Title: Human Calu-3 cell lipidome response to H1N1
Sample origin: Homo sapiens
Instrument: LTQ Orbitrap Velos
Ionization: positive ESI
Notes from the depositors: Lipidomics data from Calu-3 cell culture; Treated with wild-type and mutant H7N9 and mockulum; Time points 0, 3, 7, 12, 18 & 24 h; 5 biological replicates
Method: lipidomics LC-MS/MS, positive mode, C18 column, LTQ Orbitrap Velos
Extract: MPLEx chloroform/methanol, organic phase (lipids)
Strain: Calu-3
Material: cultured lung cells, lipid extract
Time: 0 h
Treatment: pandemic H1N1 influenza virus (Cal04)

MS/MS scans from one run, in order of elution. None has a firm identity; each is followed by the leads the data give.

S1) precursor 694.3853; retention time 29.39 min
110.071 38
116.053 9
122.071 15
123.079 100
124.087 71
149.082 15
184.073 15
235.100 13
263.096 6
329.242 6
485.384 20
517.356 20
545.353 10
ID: Fragments with one fitting formula: 149.082 C7H9N4+, 124.087 C6H10N3+, 122.071 C6H8N3+, 110.071 C5H8N3+.

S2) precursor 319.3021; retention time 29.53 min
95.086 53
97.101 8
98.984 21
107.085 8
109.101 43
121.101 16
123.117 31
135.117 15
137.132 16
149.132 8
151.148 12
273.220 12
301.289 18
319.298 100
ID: Fragments with one fitting formula: 109.101 C8H13+, 107.085 C8H11+, 97.101 C7H13+, 95.086 C7H11+.

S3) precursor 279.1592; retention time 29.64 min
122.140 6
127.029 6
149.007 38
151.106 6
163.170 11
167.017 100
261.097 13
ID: Composition C16H23O4+; not identified further. This scan alone may not settle the call. Much of the strong signal is not assigned to this ion.

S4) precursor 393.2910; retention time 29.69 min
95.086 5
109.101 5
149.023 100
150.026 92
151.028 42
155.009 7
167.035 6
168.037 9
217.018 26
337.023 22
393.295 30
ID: Fragments with one fitting formula: 109.101 C8H13+, 95.086 C7H11+.

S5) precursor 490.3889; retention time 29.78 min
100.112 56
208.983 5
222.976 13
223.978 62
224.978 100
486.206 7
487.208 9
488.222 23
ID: Tentative composition C30H52NO4+. This scan alone may not settle the call. Much of the strong signal is not assigned to this ion.

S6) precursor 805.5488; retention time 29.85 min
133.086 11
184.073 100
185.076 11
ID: Tentative composition C45H78N2O8P+.
Annotated peaks: 184.073 C5H15NO4P+

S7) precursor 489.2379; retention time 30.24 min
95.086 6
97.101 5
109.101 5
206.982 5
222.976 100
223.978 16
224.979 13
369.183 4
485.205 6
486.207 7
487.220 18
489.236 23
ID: Fragments with one fitting formula: 97.101 C7H13+, 95.086 C7H11+.

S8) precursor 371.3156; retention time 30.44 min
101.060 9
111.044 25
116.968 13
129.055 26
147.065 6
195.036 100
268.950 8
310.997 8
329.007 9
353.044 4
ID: Composition C22H43O4+; not identified further. Much of the strong signal is not assigned to this ion.

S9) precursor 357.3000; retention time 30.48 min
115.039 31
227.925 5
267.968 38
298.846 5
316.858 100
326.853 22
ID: Tentative composition C21H41O4+. Much of the strong signal is not assigned to this ion.

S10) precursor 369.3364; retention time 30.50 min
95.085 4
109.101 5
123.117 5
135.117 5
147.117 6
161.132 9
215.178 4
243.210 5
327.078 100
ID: Fragments with one fitting formula: 161.132 C12H17+, 147.117 C11H15+, 135.117 C10H15+, 109.101 C8H13+.

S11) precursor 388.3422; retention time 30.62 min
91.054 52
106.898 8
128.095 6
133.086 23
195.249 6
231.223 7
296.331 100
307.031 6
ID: Tentative composition C22H46NO4+. This scan alone may not settle the call.
Annotated peaks: 91.054 C7H7+; 296.331 C20H42N+

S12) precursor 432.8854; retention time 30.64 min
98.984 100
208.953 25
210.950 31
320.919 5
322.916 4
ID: Likely inorganic or metal-containing ion.

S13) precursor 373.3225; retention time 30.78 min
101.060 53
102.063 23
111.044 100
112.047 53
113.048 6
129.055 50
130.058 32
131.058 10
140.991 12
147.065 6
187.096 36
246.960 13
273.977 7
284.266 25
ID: Fragments with one fitting formula: 129.055 C6H9O3+, 111.044 C6H7O2+, 101.060 C5H9O2+.

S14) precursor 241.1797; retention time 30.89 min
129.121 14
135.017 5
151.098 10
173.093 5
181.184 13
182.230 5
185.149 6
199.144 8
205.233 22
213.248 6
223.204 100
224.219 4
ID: Tentative composition C14H25O3+. This scan alone may not settle the call. Much of the strong signal is not assigned to this ion.

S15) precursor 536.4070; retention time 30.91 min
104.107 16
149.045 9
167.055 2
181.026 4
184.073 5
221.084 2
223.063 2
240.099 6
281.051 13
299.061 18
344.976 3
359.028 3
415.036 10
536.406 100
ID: Fragments with one fitting formula: 149.045 C5H9O5+, 104.107 C5H14NO+.

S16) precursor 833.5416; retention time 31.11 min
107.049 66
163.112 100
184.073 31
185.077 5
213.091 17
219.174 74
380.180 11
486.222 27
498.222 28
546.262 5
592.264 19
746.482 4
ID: Fragments with one fitting formula: 163.112 C11H15O+, 107.049 C7H7O+.

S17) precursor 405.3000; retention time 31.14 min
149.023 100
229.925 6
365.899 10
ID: Composition C25H41O4+; not identified further. This scan alone may not settle the call.
Annotated peaks: 149.023 C8H5O3+

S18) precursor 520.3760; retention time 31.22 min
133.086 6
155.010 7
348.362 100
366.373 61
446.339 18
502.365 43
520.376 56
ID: Likely the lipid LPC O-19:2 (C27H54NO6P, [M+H]+).
Annotated peaks: 155.010 C3H8O5P+; 348.362 C24H46N+; 366.373 C24H48NO+; 446.339 C24H49NO4P+; 502.365 C27H53NO5P+; 520.376 C27H55NO6P+ (precursor)

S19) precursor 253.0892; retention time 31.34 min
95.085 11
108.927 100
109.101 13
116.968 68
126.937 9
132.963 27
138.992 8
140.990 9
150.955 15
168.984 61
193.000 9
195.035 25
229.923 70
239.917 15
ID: Fragments with one fitting formula: 109.101 C8H13+, 95.085 C7H11+.

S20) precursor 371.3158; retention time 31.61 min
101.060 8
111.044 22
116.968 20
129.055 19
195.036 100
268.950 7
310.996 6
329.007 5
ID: Composition C22H43O4+; not identified further. Much of the strong signal is not assigned to this ion.

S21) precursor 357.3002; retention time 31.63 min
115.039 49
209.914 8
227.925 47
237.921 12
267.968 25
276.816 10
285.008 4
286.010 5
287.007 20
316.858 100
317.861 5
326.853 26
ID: Tentative composition C21H41O4+. Much of the strong signal is not assigned to this ion.

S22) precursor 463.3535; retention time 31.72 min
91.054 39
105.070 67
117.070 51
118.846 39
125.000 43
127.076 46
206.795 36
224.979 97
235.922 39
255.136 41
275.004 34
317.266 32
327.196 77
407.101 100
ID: Tentative composition C27H47N2O4+. This scan alone may not settle the call.

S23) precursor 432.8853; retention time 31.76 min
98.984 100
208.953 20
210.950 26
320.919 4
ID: Likely inorganic or metal-containing ion.

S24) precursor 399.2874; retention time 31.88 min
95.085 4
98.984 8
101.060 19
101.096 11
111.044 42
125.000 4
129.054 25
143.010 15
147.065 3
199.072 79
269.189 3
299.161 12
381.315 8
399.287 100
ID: Fragments with one fitting formula: 129.054 C6H9O3+, 111.044 C6H7O2+, 101.096 C6H13O+, 101.060 C5H9O2+. Candidate ion formulas, none certain: C24H40NaO3+ (score 0.39, explains 77%).

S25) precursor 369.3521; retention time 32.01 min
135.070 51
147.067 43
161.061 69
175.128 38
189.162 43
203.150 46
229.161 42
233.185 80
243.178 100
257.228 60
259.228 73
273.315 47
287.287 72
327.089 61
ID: Composition C27H45+; not identified further. This scan alone may not settle the call. Much of the strong signal is not assigned to this ion.

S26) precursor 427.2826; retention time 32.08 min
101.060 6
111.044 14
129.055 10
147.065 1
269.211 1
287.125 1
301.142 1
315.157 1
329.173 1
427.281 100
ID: Fragments with one fitting formula: 129.055 C6H9O3+, 111.044 C6H7O2+, 101.060 C5H9O2+. Candidate ion formulas, none certain: C20H44O7P+ (score 0.38, explains 94%); C25H40NaO4+ (score 0.12, explains 100%).

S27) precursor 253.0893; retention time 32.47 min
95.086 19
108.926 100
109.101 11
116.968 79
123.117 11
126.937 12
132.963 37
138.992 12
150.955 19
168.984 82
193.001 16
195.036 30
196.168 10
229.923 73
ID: Fragments with one fitting formula: 123.117 C9H15+, 109.101 C8H13+, 95.086 C7H11+.

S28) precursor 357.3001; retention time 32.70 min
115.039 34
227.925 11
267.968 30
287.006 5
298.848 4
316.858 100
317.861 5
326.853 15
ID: Tentative composition C21H41O4+. Much of the strong signal is not assigned to this ion.

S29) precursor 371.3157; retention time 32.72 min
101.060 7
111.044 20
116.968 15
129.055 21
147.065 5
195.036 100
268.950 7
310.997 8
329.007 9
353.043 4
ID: Composition C22H43O4+; not identified further. Much of the strong signal is not assigned to this ion.
